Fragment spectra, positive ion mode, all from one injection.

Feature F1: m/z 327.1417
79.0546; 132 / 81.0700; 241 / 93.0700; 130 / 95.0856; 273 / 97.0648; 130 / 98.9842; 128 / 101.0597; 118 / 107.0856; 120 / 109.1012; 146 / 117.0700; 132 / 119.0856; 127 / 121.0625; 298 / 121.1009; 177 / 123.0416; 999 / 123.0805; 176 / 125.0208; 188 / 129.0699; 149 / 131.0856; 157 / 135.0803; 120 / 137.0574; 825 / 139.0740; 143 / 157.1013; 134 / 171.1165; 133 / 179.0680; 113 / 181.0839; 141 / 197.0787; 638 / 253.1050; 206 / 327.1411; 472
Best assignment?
Ion C14H24NaO7+, likely [M+Na]+ of C14H24O7; structure open. Confidence 0.73. RT = 574 s.
Peak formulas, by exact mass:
327.1411 = C14H24NaO7+ precursor
253.1050 = C11H18NaO5+ (loss of C3H6O2)
197.0787 = C8H14NaO4+
181.0839 = C8H14NaO3+
179.0680 = C8H12NaO3+
171.1165 = C13H15+
157.1013 = C12H13+
139.0740 = C6H12NaO2+
137.0574 = C6H10NaO2+
135.0803 = C9H11O+
131.0856 = C10H11+
129.0699 = C10H9+
125.0208 = C4H6NaO3+
123.0805 = C8H11O+
123.0416 = C5H8NaO2+
121.1009 = C9H13+
121.0625 = C6H10NaO+
119.0856 = C9H11+
117.0700 = C9H9+
109.1012 = C8H13+
107.0856 = C8H11+
101.0597 = C5H9O2+
97.0648 = C6H9O+
95.0856 = C7H11+
93.0700 = C7H9+
81.0700 = C6H9+
79.0546 = C6H7+

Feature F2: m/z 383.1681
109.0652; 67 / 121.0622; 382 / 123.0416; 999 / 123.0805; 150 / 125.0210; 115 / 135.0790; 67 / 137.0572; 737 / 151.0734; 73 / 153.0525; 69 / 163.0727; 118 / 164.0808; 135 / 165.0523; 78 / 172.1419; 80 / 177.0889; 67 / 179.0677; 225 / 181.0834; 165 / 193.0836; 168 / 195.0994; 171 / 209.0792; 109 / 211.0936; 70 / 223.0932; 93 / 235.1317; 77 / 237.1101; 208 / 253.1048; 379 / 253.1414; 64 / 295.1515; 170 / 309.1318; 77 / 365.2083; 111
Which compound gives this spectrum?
Ion C17H28NaO8+, likely [M+Na]+ of C17H28O8; structure open. Confidence 0.83. RT = 551 s.
Peak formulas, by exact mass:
309.1318 = C14H22NaO6+ (loss of C3H6O2)
295.1515 = C14H24NaO5+ (loss of C3H4O3)
253.1414 = C12H22NaO4+
253.1048 = C11H18NaO5+
237.1101 = C11H18NaO4+
211.0936 = C9H16NaO4+
209.0792 = C9H14NaO4+
195.0994 = C9H16NaO3+
193.0836 = C9H14NaO3+
181.0834 = C8H14NaO3+
179.0677 = C8H12NaO3+
177.0889 = C9H14NaO2+
165.0523 = C7H10NaO3+
163.0727 = C8H12NaO2+
153.0525 = C6H10NaO3+
151.0734 = C7H12NaO2+
137.0572 = C6H10NaO2+
135.0790 = C7H12NaO+
125.0210 = C4H6NaO3+
123.0805 = C8H11O+
123.0416 = C5H8NaO2+
121.0622 = C6H10NaO+
109.0652 = C7H9O+

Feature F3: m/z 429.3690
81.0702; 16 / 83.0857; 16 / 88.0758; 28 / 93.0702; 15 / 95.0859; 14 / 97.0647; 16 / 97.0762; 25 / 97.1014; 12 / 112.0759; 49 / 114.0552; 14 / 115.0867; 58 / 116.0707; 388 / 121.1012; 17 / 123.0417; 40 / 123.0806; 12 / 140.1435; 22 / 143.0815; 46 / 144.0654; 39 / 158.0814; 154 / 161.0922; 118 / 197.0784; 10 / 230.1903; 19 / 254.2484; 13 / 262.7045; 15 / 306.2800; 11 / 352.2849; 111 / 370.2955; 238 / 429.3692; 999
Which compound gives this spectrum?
Ion C24H49N2O4+, likely [M+H]+ of C24H48N2O4; structure open. Confidence 0.76. RT = 575 s.
Peak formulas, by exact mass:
429.3692 = C24H49N2O4+ precursor
370.2955 = C21H40NO4+ (loss of C3H9N)
352.2849 = C21H38NO3+ (loss of C3H11NO)
230.1903 = C16H24N+
161.0922 = C6H13N2O3+
158.0814 = C7H12NO3+
144.0654 = C6H10NO3+
143.0815 = C6H11N2O2+
140.1435 = C9H18N+
121.1012 = C9H13+
116.0707 = C5H10NO2+
115.0867 = C5H11N2O+
112.0759 = C6H10NO+
97.0762 = C5H9N2+
97.0647 = C6H9O+
88.0758 = C4H10NO+
83.0857 = C6H11+
81.0702 = C6H9+

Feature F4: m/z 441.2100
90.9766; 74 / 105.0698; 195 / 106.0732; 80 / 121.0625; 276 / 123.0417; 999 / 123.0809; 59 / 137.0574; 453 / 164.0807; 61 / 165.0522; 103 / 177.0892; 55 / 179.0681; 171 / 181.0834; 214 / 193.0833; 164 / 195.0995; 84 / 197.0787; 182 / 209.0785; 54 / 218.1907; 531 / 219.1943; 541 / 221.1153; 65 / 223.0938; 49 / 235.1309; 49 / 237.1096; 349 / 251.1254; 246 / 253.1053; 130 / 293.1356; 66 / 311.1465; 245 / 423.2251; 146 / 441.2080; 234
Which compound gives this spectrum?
Ion C20H34NaO9+, likely [M+Na]+ of C20H34O9; structure open. Confidence 0.84. RT = 568 s.
Peak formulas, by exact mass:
441.2080 = C20H34NaO9+ precursor
311.1465 = C14H24NaO6+
293.1356 = C14H22NaO5+
253.1053 = C11H18NaO5+
251.1254 = C12H20NaO4+
237.1096 = C11H18NaO4+
235.1309 = C12H20NaO3+
223.0938 = C10H16NaO4+
221.1153 = C11H18NaO3+
209.0785 = C9H14NaO4+
197.0787 = C8H14NaO4+
195.0995 = C9H16NaO3+
193.0833 = C9H14NaO3+
181.0834 = C8H14NaO3+
179.0681 = C8H12NaO3+
177.0892 = C9H14NaO2+
165.0522 = C7H10NaO3+
137.0574 = C6H10NaO2+
123.0809 = C8H11O+
123.0417 = C5H8NaO2+
121.0625 = C6H10NaO+
105.0698 = C8H9+

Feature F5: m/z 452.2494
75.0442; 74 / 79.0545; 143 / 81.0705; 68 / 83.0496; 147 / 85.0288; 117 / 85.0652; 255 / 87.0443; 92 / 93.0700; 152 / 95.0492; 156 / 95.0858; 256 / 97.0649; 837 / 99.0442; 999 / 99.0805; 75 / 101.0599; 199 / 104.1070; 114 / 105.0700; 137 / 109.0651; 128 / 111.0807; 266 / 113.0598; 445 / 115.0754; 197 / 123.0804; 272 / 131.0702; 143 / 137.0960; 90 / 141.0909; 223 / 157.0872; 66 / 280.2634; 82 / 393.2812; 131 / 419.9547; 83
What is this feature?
Ion C20H38NO10+, likely [M+NH4]+ of C20H34O10; structure open. Confidence 0.75. RT = 575 s.
Peak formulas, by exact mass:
141.0909 = C8H13O2+
137.0960 = C9H13O+
131.0702 = C6H11O3+
123.0804 = C8H11O+
115.0754 = C6H11O2+
113.0598 = C6H9O2+
111.0807 = C7H11O+
109.0651 = C7H9O+
105.0700 = C8H9+
101.0599 = C5H9O2+
99.0805 = C6H11O+
99.0442 = C5H7O2+
97.0649 = C6H9O+
95.0858 = C7H11+
95.0492 = C6H7O+
93.0700 = C7H9+
87.0443 = C4H7O2+
85.0652 = C5H9O+
85.0288 = C4H5O2+
83.0496 = C5H7O+
81.0705 = C6H9+
79.0545 = C6H7+
75.0442 = C3H7O2+

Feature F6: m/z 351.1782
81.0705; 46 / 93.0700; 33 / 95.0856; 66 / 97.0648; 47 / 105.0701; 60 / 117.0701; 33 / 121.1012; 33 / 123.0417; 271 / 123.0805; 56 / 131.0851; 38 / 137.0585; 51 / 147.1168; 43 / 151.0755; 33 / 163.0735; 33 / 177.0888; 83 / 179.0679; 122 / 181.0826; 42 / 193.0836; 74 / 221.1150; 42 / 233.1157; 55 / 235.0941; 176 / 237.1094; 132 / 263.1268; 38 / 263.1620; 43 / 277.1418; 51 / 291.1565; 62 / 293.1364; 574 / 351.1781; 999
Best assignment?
Ion C17H28NaO6+, likely [M+Na]+ of C17H28O6; structure open. Confidence 0.84. RT = 566 s.
Peak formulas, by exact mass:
351.1781 = C17H28NaO6+ precursor
293.1364 = C14H22NaO5+ (loss of C3H6O)
291.1565 = C15H24NaO4+ (loss of C2H4O2)
277.1418 = C14H22NaO4+ (loss of C3H6O2)
263.1620 = C14H24NaO3+ (loss of C3H4O3)
237.1094 = C11H18NaO4+
235.0941 = C11H16NaO4+
233.1157 = C12H18NaO3+
221.1150 = C11H18NaO3+
193.0836 = C9H14NaO3+
179.0679 = C8H12NaO3+
177.0888 = C9H14NaO2+
163.0735 = C8H12NaO2+
151.0755 = C9H11O2+
147.1168 = C11H15+
131.0851 = C10H11+
123.0805 = C8H11O+
123.0417 = C5H8NaO2+
121.1012 = C9H13+
117.0701 = C9H9+
105.0701 = C8H9+
97.0648 = C6H9O+
95.0856 = C7H11+
93.0700 = C7H9+
81.0705 = C6H9+

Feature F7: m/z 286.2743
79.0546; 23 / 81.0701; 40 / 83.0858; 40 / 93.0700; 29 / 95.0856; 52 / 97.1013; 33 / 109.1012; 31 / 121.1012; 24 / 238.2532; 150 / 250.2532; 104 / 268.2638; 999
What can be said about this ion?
Ion C17H36NO2+, likely [M+H]+ of C17H35NO2; structure open. Likely class: Organooxygen compounds. Confidence 1.00. RT = 572 s.
Peak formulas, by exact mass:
268.2638 = C17H34NO+ (loss of H2O)
250.2532 = C17H32N+ (loss of 2 H2O)
238.2532 = C16H32N+ (loss of CH4O2)
95.0856 = C7H11+
83.0858 = C6H11+
81.0701 = C6H9+

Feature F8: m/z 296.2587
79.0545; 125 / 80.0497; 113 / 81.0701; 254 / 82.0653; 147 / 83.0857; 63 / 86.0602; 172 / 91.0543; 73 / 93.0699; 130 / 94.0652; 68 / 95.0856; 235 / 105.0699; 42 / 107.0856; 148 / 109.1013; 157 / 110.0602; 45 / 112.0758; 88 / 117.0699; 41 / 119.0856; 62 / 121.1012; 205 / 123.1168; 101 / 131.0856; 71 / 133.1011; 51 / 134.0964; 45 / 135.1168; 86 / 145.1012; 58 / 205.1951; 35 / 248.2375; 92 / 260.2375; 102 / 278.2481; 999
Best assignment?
Tentatively the lipid SPB 18:3;O2 (C18H33NO2, [M+H]+). Confidence 0.63. RT = 567 s.
Peak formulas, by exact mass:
278.2481 = C18H32NO+ (loss of H2O)
260.2375 = C18H30N+ (loss of 2 H2O)
248.2375 = C17H30N+ (loss of CH4O2)
145.1012 = C11H13+
135.1168 = C10H15+
134.0964 = C9H12N+
133.1011 = C10H13+
131.0856 = C10H11+
123.1168 = C9H15+
121.1012 = C9H13+
119.0856 = C9H11+
117.0699 = C9H9+
112.0758 = C6H10NO+
110.0602 = C6H8NO+
109.1013 = C8H13+
107.0856 = C8H11+
105.0699 = C8H9+
95.0856 = C7H11+
94.0652 = C6H8N+
93.0699 = C7H9+
91.0543 = C7H7+
86.0602 = C4H8NO+
83.0857 = C6H11+
82.0653 = C5H8N+
81.0701 = C6H9+
80.0497 = C5H6N+
79.0545 = C6H7+

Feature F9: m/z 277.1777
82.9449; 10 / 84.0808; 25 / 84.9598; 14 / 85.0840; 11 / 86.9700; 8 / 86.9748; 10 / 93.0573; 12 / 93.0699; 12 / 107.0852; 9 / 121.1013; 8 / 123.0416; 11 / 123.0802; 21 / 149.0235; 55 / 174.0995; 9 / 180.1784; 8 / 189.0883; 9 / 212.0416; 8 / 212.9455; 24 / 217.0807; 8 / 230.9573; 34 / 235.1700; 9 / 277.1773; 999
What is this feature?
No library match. Formula: undetermined. Low-mass fragments fit 123.0802 C8H11O+, 121.1013 C9H13+, 107.0852 C8H11+, 93.0699 C7H9+, 84.0808 C5H10N+. RT = 557 s

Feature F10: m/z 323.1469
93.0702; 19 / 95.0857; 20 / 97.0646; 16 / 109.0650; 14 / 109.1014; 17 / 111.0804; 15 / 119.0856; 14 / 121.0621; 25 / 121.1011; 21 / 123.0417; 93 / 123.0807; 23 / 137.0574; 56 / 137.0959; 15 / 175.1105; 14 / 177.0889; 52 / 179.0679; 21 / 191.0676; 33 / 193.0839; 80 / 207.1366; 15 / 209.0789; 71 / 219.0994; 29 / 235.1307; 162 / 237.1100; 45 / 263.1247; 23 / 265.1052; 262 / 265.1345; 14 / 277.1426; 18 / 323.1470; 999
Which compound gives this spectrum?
Ion C15H24NaO6+, likely [M+Na]+ of C15H24O6; structure open. Confidence 0.86. RT = 573 s.
Peak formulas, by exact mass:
323.1470 = C15H24NaO6+ precursor
265.1052 = C12H18NaO5+ (loss of C3H6O)
263.1247 = C13H20NaO4+ (loss of C2H4O2)
237.1100 = C11H18NaO4+ (loss of C4H6O2)
235.1307 = C12H20NaO3+ (loss of C3H4O3)
219.0994 = C11H16NaO3+
209.0789 = C9H14NaO4+
207.1366 = C11H20NaO2+
193.0839 = C9H14NaO3+
191.0676 = C9H12NaO3+
179.0679 = C8H12NaO3+
177.0889 = C9H14NaO2+
137.0959 = C9H13O+
137.0574 = C6H10NaO2+
123.0807 = C8H11O+
123.0417 = C5H8NaO2+
121.1011 = C9H13+
121.0621 = C6H10NaO+
119.0856 = C9H11+
111.0804 = C7H11O+
109.1014 = C8H13+
109.0650 = C7H9O+
97.0646 = C6H9O+
95.0857 = C7H11+
93.0702 = C7H9+

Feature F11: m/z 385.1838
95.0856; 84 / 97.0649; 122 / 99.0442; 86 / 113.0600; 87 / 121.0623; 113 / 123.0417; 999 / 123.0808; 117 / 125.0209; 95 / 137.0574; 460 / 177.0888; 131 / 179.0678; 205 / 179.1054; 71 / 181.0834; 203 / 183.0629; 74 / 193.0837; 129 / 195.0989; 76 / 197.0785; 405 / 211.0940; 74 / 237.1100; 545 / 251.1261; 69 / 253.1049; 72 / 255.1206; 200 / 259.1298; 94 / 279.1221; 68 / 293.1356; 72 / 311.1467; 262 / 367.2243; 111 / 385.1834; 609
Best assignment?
Tentative composition C17H30NaO8+. Confidence 0.62. RT = 573 s.
Peak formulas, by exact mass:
385.1834 = C17H30NaO8+ precursor
311.1467 = C14H24NaO6+ (loss of C3H6O2)
293.1356 = C14H22NaO5+ (loss of C3H8O3)
279.1221 = C15H19O5+
255.1206 = C11H20NaO5+
253.1049 = C11H18NaO5+
251.1261 = C12H20NaO4+
237.1100 = C11H18NaO4+
211.0940 = C9H16NaO4+
197.0785 = C8H14NaO4+
195.0989 = C9H16NaO3+
193.0837 = C9H14NaO3+
183.0629 = C7H12NaO4+
181.0834 = C8H14NaO3+
179.0678 = C8H12NaO3+
177.0888 = C9H14NaO2+
137.0574 = C6H10NaO2+
125.0209 = C4H6NaO3+
123.0808 = C8H11O+
123.0417 = C5H8NaO2+
121.0623 = C6H10NaO+
113.0600 = C6H9O2+
99.0442 = C5H7O2+
97.0649 = C6H9O+
95.0856 = C7H11+

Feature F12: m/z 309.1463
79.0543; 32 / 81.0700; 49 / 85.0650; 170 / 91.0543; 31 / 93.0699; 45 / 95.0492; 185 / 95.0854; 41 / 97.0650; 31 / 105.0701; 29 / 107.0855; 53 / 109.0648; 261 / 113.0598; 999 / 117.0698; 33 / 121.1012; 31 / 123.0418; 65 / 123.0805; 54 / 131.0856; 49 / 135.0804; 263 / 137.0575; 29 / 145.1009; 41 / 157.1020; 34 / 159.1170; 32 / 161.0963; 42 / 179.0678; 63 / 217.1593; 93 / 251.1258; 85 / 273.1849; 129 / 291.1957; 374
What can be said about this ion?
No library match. Formula: undetermined. Low-mass fragments fit 135.0804 C9H11O+, 123.0805 C8H11O+, 113.0598 C6H9O2+, 109.0648 C7H9O+, 107.0855 C8H11+, 95.0492 C6H7O+, 85.0650 C5H9O+. RT = 571 s

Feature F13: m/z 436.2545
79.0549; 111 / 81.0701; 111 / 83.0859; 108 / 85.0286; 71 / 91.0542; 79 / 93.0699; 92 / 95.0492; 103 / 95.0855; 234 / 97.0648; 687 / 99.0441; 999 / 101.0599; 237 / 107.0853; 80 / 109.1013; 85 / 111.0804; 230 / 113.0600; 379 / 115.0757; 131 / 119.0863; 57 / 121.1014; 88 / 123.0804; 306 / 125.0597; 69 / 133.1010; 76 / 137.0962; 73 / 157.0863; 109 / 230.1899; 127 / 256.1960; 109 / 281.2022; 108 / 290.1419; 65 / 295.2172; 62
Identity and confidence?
Ion C20H38NO9+, likely [M+NH4]+ of C20H34O9; structure open. Confidence 0.84. RT = 559 s.
Peak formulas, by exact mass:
230.1899 = C16H24N+
157.0863 = C8H13O3+
137.0962 = C9H13O+
133.1010 = C10H13+
125.0597 = C7H9O2+
123.0804 = C8H11O+
121.1014 = C9H13+
119.0863 = C9H11+
115.0757 = C6H11O2+
113.0600 = C6H9O2+
111.0804 = C7H11O+
109.1013 = C8H13+
107.0853 = C8H11+
101.0599 = C5H9O2+
99.0441 = C5H7O2+
97.0648 = C6H9O+
95.0855 = C7H11+
95.0492 = C6H7O+
93.0699 = C7H9+
91.0542 = C7H7+
85.0286 = C4H5O2+
83.0859 = C6H11+
81.0701 = C6H9+
79.0549 = C6H7+

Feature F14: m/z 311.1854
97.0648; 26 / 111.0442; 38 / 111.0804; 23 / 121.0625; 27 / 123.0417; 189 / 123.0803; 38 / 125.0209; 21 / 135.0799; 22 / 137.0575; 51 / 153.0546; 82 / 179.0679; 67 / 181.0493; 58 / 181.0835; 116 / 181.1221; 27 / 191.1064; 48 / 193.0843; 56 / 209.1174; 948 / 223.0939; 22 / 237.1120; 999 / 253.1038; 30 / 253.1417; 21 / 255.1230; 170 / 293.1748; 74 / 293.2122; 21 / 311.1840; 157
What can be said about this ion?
Ion C17H27O5+, likely [M+H]+ of C17H26O5; structure open. Confidence 0.81. RT = 556 s.
Peak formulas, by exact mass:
311.1840 = C17H27O5+ precursor
293.1748 = C17H25O4+ (loss of H2O)
255.1230 = C13H19O5+ (loss of C4H8)
237.1120 = C13H17O4+ (loss of C4H10O)
209.1174 = C12H17O3+
191.1064 = C12H15O2+
181.0493 = C9H9O4+
153.0546 = C8H9O3+

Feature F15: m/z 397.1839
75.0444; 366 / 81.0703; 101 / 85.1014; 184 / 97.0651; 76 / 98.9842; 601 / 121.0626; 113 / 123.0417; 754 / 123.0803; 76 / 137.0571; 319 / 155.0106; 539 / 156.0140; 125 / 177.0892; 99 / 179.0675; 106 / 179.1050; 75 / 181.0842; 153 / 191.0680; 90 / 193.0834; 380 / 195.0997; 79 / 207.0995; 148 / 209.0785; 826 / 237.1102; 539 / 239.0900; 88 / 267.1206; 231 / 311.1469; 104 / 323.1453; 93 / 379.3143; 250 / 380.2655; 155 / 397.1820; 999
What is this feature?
Ion C18H30NaO8+, likely [M+Na]+ of C18H30O8; structure open. Confidence 0.84. RT = 554 s.
Peak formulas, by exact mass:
397.1820 = C18H30NaO8+ precursor
311.1469 = C14H24NaO6+ (loss of C4H6O2)
267.1206 = C12H20NaO5+
239.0900 = C10H16NaO5+
237.1102 = C11H18NaO4+
209.0785 = C9H14NaO4+
207.0995 = C10H16NaO3+
195.0997 = C9H16NaO3+
193.0834 = C9H14NaO3+
191.0680 = C9H12NaO3+
181.0842 = C8H14NaO3+
179.1050 = C9H16NaO2+
179.0675 = C8H12NaO3+
177.0892 = C9H14NaO2+
137.0571 = C6H10NaO2+
123.0803 = C8H11O+
123.0417 = C5H8NaO2+
121.0626 = C6H10NaO+
97.0651 = C6H9O+
85.1014 = C6H13+
81.0703 = C6H9+
75.0444 = C3H7O2+

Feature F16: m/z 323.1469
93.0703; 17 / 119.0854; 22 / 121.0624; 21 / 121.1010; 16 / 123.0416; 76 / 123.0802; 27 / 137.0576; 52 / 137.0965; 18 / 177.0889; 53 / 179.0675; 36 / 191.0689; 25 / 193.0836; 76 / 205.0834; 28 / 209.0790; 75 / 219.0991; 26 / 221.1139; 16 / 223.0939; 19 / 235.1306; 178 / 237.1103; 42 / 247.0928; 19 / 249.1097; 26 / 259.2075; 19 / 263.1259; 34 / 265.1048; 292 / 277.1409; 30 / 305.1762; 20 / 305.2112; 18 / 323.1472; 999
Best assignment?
Ion C15H24NaO6+, likely [M+Na]+ of C15H24O6; structure open. Confidence 0.87. RT = 542 s.
Peak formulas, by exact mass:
323.1472 = C15H24NaO6+ precursor
277.1409 = C14H22NaO4+ (loss of CH2O2)
265.1048 = C12H18NaO5+ (loss of C3H6O)
263.1259 = C13H20NaO4+ (loss of C2H4O2)
249.1097 = C12H18NaO4+ (loss of C3H6O2)
237.1103 = C11H18NaO4+ (loss of C4H6O2)
235.1306 = C12H20NaO3+ (loss of C3H4O3)
223.0939 = C10H16NaO4+
219.0991 = C11H16NaO3+
209.0790 = C9H14NaO4+
205.0834 = C10H14NaO3+
193.0836 = C9H14NaO3+
191.0689 = C9H12NaO3+
179.0675 = C8H12NaO3+
177.0889 = C9H14NaO2+
137.0965 = C9H13O+
137.0576 = C6H10NaO2+
123.0802 = C8H11O+
123.0416 = C5H8NaO2+
121.1010 = C9H13+
121.0624 = C6H10NaO+
119.0854 = C9H11+
93.0703 = C7H9+

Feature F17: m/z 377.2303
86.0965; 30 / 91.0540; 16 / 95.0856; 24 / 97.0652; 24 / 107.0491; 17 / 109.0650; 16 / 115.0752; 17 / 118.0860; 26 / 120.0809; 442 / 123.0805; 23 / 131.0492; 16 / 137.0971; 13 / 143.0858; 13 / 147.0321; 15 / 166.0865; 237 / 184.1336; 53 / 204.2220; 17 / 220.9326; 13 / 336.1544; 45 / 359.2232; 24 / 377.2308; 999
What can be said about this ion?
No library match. Formula: undetermined. Low-mass fragments fit 166.0865 C9H12NO2+, 123.0805 C8H11O+, 120.0809 C8H10N+, 118.0860 C5H12NO2+, 97.0652 C6H9O+, 95.0856 C7H11+, 86.0965 C5H12N+. RT = 543 s

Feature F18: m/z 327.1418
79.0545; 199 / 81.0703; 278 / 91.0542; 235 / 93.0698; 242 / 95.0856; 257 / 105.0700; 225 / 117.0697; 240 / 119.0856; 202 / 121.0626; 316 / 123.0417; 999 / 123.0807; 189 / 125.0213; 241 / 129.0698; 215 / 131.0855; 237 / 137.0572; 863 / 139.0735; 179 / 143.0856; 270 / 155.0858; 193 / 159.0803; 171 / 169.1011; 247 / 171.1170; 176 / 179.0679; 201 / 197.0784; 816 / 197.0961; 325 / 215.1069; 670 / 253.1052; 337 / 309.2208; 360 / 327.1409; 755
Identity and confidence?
Ion C14H24NaO7+, likely [M+Na]+ of C14H24O7; structure open. A better scan would help confirm this. Confidence 0.81. RT = 548 s.
Peak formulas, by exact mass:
327.1409 = C14H24NaO7+ precursor
253.1052 = C11H18NaO5+ (loss of C3H6O2)
197.0784 = C8H14NaO4+
179.0679 = C8H12NaO3+
171.1170 = C13H15+
169.1011 = C13H13+
159.0803 = C11H11O+
155.0858 = C12H11+
143.0856 = C11H11+
139.0735 = C6H12NaO2+
137.0572 = C6H10NaO2+
131.0855 = C10H11+
129.0698 = C10H9+
125.0213 = C4H6NaO3+
123.0807 = C8H11O+
123.0417 = C5H8NaO2+
121.0626 = C6H10NaO+
119.0856 = C9H11+
117.0697 = C9H9+
105.0700 = C8H9+
95.0856 = C7H11+
93.0698 = C7H9+
91.0542 = C7H7+
81.0703 = C6H9+
79.0545 = C6H7+

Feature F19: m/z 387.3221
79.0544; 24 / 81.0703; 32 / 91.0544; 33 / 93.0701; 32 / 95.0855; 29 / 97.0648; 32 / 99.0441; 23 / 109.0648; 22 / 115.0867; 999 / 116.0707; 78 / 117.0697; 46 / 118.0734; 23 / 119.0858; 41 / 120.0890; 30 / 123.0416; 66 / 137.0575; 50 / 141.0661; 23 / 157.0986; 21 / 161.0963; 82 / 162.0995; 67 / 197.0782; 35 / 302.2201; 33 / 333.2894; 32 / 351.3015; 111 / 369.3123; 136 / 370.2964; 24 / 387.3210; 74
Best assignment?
Tentatively 3-hydroxyhexadecanoyl ornithine, CCCCCCCCCCCCCC(O)CC(=O)NC(CCCN)C(=O)O or a related isomer (C21H42N2O4, [M+H]+). Confidence 0.57. RT = 567 s.
Peak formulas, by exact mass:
387.3210 = C21H43N2O4+ precursor
369.3123 = C21H41N2O3+ (loss of H2O)
351.3015 = C21H39N2O2+ (loss of 2 H2O)
161.0963 = C11H13O+
119.0858 = C9H11+
117.0697 = C9H9+
116.0707 = C5H10NO2+
115.0867 = C5H11N2O+

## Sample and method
Study organism: Coral
Instrument: Q Exactive
Data set: Coral Organelles
Tags: Coral, non-targted metabolomics
Accession: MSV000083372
